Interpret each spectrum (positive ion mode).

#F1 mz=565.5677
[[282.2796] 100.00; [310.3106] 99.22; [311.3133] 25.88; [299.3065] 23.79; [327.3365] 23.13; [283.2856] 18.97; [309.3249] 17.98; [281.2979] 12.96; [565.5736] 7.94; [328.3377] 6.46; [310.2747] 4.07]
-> [M+H]+ of C36H72N2O2; probably N-[2-(hexadecanoylamino)ethyl]octadecanamide, CCCCCCCCCCCCCCCCCC(=O)NCCNC(=O)CCCCCCCCCCCCCCC or a near isomer. Likely class: Fatty Acyls. Observed at 10.6 min.
Ranked candidates for C36H72N2O2 [M+H]+: 0.73 N-[2-(hexadecanoylamino)ethyl]octadecanamide, CCCCCCCCCCCCCCCCCC(=O)NCCNC(=O)CCCCCCCCCCCCCCC | 0.27 other
Peaks: 327.3365 C20H43N2O+ | 310.3106 C20H40NO+ | 310.2747 C19H36NO2+ | 299.3065 C18H39N2O+ | 282.2796 C18H36NO+

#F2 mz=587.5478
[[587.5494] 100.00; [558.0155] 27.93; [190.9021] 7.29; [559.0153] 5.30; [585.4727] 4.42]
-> The ion is C36H72N2NaO2+. Another ion of the same compound would help confirm this. Observed at 10.5 min.

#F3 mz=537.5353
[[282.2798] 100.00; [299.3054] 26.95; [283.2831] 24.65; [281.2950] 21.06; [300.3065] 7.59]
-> [M+H]+ of C34H68N2O2; a weak lead is N-[2-(hexadecanoylamino)ethyl]hexadecanamide, CCCCCCCCCCCCCCCC(=O)NCCNC(=O)CCCCCCCCCCCCCCC or something close to it. Likely class: Fatty Acyls. Observed at 11.5 min.
Ranked candidates for C34H68N2O2 [M+H]+: 0.68 N-[2-(hexadecanoylamino)ethyl]hexadecanamide, CCCCCCCCCCCCCCCC(=O)NCCNC(=O)CCCCCCCCCCCCCCC | 0.32 other
Peaks: 299.3054 C18H39N2O+ | 282.2798 C18H36NO+ | 281.2950 C18H37N2+

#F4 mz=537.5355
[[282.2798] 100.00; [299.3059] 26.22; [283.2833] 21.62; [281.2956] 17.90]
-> [M+H]+ of C34H68N2O2; a weak lead is N-[2-(hexadecanoylamino)ethyl]hexadecanamide, CCCCCCCCCCCCCCCC(=O)NCCNC(=O)CCCCCCCCCCCCCCC or something close to it. Likely class: Fatty Acyls. Observed at 11.5 min.
Ranked candidates for C34H68N2O2 [M+H]+: 0.68 N-[2-(hexadecanoylamino)ethyl]hexadecanamide, CCCCCCCCCCCCCCCC(=O)NCCNC(=O)CCCCCCCCCCCCCCC | 0.32 other
Peaks: 299.3059 C18H39N2O+ | 282.2798 C18H36NO+ | 281.2956 C18H37N2+

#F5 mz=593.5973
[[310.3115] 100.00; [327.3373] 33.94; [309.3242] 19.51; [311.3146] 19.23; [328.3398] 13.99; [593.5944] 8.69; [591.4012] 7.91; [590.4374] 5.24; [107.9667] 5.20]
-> Tentative composition C38H77N2O2+. This spectrum alone may not be enough to confirm it. Observed at 12.0 min.
Ranked candidates for C38H76N2O2 [M+H]+: 0.45 CCCCCCCCCCCCCCCCCC(=O)NCCNC(=O)CCCCCCCCCCCCCCCCC | 0.03 N-(2-aminoethyl)-N-octadecanoyloctadecanamide, CCCCCCCCCCCCCCCCCC(=O)N(CCN)C(=O)CCCCCCCCCCCCCCCCC | 0.52 other
Peaks: 593.5944 C38H77N2O2+ (precursor) | 327.3373 C20H43N2O+ | 310.3115 C20H40NO+

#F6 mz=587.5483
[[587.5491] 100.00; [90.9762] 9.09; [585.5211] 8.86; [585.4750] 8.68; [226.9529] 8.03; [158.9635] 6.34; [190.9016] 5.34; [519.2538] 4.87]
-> Likely inorganic or metal-containing ion. Observed at 11.9 min.

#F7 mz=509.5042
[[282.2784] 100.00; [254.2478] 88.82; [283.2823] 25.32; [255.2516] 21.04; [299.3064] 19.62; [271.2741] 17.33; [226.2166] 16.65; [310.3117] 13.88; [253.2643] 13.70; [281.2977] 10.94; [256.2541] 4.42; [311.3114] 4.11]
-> [M+H]+ of C32H64N2O2; a weak lead is N-[2-(tetradecanoylamino)ethyl]hexadecanamide, CCCCCCCCCCCCCCCC(=O)NCCNC(=O)CCCCCCCCCCCCC or something close to it. Likely class: Fatty Acyls. Observed at 10.7 min.
Ranked candidates for C32H64N2O2 [M+H]+: 0.50 N-[2-(tetradecanoylamino)ethyl]hexadecanamide, CCCCCCCCCCCCCCCC(=O)NCCNC(=O)CCCCCCCCCCCCC | 0.50 other
Peaks: 310.3117 C20H40NO+ | 299.3064 C18H39N2O+ | 282.2784 C18H36NO+ | 271.2741 C16H35N2O+ | 254.2478 C16H32NO+ | 253.2643 C16H33N2+ | 226.2166 C14H28NO+

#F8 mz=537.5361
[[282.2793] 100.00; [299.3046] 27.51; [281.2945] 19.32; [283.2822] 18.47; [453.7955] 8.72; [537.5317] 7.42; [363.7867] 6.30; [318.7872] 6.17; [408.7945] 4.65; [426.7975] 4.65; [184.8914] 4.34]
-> [M+H]+ of C34H68N2O2; a weak lead is N-[2-(hexadecanoylamino)ethyl]hexadecanamide, CCCCCCCCCCCCCCCC(=O)NCCNC(=O)CCCCCCCCCCCCCCC or something close to it. Likely class: Fatty Acyls. A better scan would help confirm this. Observed at 10.1 min.
Ranked candidates for C34H68N2O2 [M+H]+: 0.68 N-[2-(hexadecanoylamino)ethyl]hexadecanamide, CCCCCCCCCCCCCCCC(=O)NCCNC(=O)CCCCCCCCCCCCCCC | 0.32 other
Peaks: 537.5317 C34H69N2O2+ (precursor) | 299.3046 C18H39N2O+ | 282.2793 C18H36NO+ | 281.2945 C18H37N2+

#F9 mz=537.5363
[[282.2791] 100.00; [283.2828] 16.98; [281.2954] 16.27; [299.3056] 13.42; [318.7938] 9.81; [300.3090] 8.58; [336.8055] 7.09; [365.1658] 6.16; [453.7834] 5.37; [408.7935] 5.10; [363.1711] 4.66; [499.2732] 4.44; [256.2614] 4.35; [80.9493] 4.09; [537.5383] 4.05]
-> [M+H]+ of C34H68N2O2; a weak lead is N-[2-(hexadecanoylamino)ethyl]hexadecanamide, CCCCCCCCCCCCCCCC(=O)NCCNC(=O)CCCCCCCCCCCCCCC or something close to it. Likely class: Fatty Acyls. Observed at 10.1 min.
Ranked candidates for C34H68N2O2 [M+H]+: 0.63 N-[2-(hexadecanoylamino)ethyl]hexadecanamide, CCCCCCCCCCCCCCCC(=O)NCCNC(=O)CCCCCCCCCCCCCCC | 0.37 other
Peaks: 537.5383 C34H69N2O2+ (precursor) | 299.3056 C18H39N2O+ | 282.2791 C18H36NO+ | 281.2954 C18H37N2+

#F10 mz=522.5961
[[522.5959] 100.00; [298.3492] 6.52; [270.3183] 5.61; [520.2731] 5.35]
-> Tentative composition C36H76N+. A better scan would help confirm this. Observed at 11.6 min.

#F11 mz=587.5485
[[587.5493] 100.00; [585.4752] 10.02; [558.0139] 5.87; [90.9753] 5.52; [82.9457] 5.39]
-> Likely inorganic or metal-containing ion. A better scan would help confirm this. Observed at 11.4 min.

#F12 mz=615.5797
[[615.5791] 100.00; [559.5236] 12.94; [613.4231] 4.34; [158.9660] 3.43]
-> Likely inorganic or metal-containing ion. A better scan would help confirm this. Observed at 11.7 min.

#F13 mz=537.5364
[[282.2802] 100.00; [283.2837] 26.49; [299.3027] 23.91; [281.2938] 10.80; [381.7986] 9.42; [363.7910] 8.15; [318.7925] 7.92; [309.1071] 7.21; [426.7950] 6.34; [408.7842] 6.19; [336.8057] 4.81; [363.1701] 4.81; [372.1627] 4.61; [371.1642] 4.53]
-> [M+H]+ of C34H68N2O2; a weak lead is N-[2-(hexadecanoylamino)ethyl]hexadecanamide, CCCCCCCCCCCCCCCC(=O)NCCNC(=O)CCCCCCCCCCCCCCC or something close to it. Likely class: Fatty Acyls. Observed at 10.6 min.
Ranked candidates for C34H68N2O2 [M+H]+: 0.64 N-[2-(hexadecanoylamino)ethyl]hexadecanamide, CCCCCCCCCCCCCCCC(=O)NCCNC(=O)CCCCCCCCCCCCCCC | 0.36 other
Peaks: 282.2802 C18H36NO+

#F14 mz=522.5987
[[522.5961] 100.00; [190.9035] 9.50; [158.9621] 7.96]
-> Tentative composition C36H76N+. A better scan would help confirm this. Observed at 11.5 min.

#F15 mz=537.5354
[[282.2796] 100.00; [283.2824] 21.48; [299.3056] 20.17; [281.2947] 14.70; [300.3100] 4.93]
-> [M+H]+ of C34H68N2O2; a weak lead is N-[2-(hexadecanoylamino)ethyl]hexadecanamide, CCCCCCCCCCCCCCCC(=O)NCCNC(=O)CCCCCCCCCCCCCCC or something close to it. Likely class: Fatty Acyls. Observed at 11.5 min.
Ranked candidates for C34H68N2O2 [M+H]+: 0.68 N-[2-(hexadecanoylamino)ethyl]hexadecanamide, CCCCCCCCCCCCCCCC(=O)NCCNC(=O)CCCCCCCCCCCCCCC | 0.32 other
Peaks: 299.3056 C18H39N2O+ | 282.2796 C18H36NO+ | 281.2947 C18H37N2+

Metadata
Sample origin: Acinonyx jubatus
MS platform: maXis
Run details: method: C18 UHPLC, maXis Q-TOF, positive mode; material: feces; treatment: diet transition phase 2; extract: 50% methanol
Title: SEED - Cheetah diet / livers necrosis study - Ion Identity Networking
